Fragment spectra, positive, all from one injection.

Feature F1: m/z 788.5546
93.0697 : 0.02 / 95.0853 : 0.04
97.0645 : 0.02 / 97.1009 : 0.02
105.0697 : 0.01 / 107.0855 : 0.02
109.1012 : 0.03 / 119.0855 : 0.02
121.1012 : 0.03 / 123.1168 : 0.01
133.1014 : 0.01 / 135.1170 : 0.02
146.9819 : 0.88 = C2H5NaO4P+ / 149.1325 : 0.01
184.0734 : 0.02 / 203.1795 : 0.02
279.2684 : 0.23 = C19H35O+ / 399.2280 : 0.02
583.5088 : 0.11 = C39H67O3+ / 605.4913 : 0.66
729.4839 : 1.00 = C41H71NaO7P+ loss of C3H9N / 788.5572 : 0.08 = precursor
Which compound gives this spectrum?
Likely the lipid PC O-36:5 (C44H80NO7P, [M+Na]+). Confidence 0.89. Retention 19.5 min.

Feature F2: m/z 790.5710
146.9819 : 0.42 = C2H5NaO4P+ / 401.2432 : 0.01
585.5247 : 0.26 = C39H69O3+ / 607.5065 : 0.72
731.4987 : 1.00 = C41H73NaO7P+ loss of C3H9N / 790.5718 : 0.07 = precursor
Identity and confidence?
Ion C44H82NNaO7P+, likely [M+Na]+ of C44H82NO7P; structure open. Confidence 0.77. Retention 19.8 min.

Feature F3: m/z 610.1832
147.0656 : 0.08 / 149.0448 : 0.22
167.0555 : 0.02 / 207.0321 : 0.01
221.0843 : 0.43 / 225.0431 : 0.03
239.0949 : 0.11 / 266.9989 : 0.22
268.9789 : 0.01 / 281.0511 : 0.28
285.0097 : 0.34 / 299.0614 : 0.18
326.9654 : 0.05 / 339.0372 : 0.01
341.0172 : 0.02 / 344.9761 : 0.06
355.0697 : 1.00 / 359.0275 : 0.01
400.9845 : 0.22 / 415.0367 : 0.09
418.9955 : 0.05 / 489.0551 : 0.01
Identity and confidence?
Low-mass fragments fit 149.0448 C5H9O5+, 147.0656 C6H11O4+. Formula: undetermined. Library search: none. Retention 20.4 min.

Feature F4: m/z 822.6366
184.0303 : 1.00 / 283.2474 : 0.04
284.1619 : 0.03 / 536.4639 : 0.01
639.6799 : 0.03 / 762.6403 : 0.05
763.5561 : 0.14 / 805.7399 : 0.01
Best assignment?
A weak lead: PC O-40:5, C48H88NO7P, [M+H]+. Confidence 0.63. Retention 21.6 min.

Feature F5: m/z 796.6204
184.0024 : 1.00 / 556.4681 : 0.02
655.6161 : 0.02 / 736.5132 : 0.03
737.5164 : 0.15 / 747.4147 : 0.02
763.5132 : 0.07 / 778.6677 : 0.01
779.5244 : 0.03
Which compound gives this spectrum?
Likely the lipid PC 38:2 (C46H88NO8P, [M+H-H2O]+). Confidence 0.71. Retention 21.8 min.

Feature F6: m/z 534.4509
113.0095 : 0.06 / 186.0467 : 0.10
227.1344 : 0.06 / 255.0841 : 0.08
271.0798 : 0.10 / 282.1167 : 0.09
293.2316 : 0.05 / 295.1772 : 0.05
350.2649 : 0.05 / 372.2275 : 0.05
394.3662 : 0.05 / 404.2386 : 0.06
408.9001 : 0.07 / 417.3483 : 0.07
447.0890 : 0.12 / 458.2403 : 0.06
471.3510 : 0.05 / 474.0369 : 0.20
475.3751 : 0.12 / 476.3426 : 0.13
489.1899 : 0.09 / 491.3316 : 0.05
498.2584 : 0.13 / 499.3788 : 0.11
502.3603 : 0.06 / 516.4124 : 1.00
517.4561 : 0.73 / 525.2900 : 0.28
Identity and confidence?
Ion formula probably C33H60NO4+. Retention 28.0 min.

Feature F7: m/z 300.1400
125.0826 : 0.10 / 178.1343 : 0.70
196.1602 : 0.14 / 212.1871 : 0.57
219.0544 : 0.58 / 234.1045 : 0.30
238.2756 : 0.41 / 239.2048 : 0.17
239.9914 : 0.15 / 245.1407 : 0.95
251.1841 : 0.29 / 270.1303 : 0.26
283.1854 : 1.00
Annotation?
Precursor loses CH2O to 270.1303. Low-mass fragments fit 125.0826 C5H9N4+. Formula: undetermined. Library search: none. Retention 31.8 min.

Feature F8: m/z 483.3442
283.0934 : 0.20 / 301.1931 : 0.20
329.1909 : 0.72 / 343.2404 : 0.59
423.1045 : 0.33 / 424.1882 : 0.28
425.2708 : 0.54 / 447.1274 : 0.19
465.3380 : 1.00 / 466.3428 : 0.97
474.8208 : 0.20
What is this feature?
Ion formula probably C29H48NaO4+. This ion alone may not settle the call. Retention 34.0 min.

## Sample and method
Instrument: LTQ Velos ETD
Preparation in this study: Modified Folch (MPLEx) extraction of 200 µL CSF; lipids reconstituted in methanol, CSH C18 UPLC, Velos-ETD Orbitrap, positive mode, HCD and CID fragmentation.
Method: lipidomics LC-MS/MS positive mode
Run type: pooled QC
Dataset: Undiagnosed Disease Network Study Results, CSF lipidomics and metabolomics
